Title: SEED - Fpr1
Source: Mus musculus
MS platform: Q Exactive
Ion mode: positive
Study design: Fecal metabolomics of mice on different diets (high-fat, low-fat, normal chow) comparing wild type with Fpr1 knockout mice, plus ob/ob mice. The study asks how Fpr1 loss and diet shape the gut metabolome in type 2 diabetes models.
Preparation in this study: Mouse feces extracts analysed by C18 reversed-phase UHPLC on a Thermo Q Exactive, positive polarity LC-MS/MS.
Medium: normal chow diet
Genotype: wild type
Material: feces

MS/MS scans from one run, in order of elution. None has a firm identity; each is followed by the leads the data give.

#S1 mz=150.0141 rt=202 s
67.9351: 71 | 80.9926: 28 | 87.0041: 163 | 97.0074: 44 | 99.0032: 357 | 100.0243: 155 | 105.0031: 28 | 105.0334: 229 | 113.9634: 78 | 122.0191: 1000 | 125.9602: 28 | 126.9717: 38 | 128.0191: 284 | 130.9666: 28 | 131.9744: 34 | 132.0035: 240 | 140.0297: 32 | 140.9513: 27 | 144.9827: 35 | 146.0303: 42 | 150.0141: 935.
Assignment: Neutral losses: H2O to 132.0035, CO to 122.0191. No formula scored well. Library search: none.

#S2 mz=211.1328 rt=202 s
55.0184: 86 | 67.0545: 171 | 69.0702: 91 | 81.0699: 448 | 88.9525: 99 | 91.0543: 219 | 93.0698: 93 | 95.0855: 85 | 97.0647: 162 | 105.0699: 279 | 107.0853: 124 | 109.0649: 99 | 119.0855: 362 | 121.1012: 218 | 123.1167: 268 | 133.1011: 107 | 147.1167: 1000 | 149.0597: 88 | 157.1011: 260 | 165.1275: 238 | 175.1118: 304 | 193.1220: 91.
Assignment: A weak lead: FA 12:2;O2, C12H20O4, [M+H-H2O]+. Estimated probability 0.50.
Annotated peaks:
- 193.1220 C12H17O2+ (H2O lost)
- 175.1118 C12H15O+ (2 H2O lost)
- 165.1275 C11H17O+ (CH2O2 lost)
- 157.1011 C12H13+ (3 H2O lost)
- 149.0597 C9H9O2+ (C3H10O lost)
- 147.1167 C11H15+ (CH2O2 + H2O lost)
- 133.1011 C10H13+ (C2H6O3 lost)
- 123.1167 C9H15+ (C3H4O3 lost)
- 121.1012 C9H13+ (C3H6O3 lost)
- 119.0855 C9H11+ (C3H8O3 lost)
- 109.0649 C7H9O+
- 107.0853 C8H11+
- 105.0699 C8H9+
- 97.0647 C6H9O+
- 95.0855 C7H11+
- 93.0698 C7H9+
- 91.0543 C7H7+
- 81.0699 C6H9+
- 69.0702 C5H9+
- 67.0545 C5H7+
- 55.0184 C3H3O+

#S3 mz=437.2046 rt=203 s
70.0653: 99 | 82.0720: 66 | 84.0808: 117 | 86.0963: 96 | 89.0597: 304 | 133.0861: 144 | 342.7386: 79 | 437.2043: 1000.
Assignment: Ion formula probably C23H30N2NaO5+. Estimated probability 0.50.
Annotated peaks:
- 437.2043 C23H30N2NaO5+ precursor
- 86.0963 C5H12N+
- 84.0808 C5H10N+
- 70.0653 C4H8N+
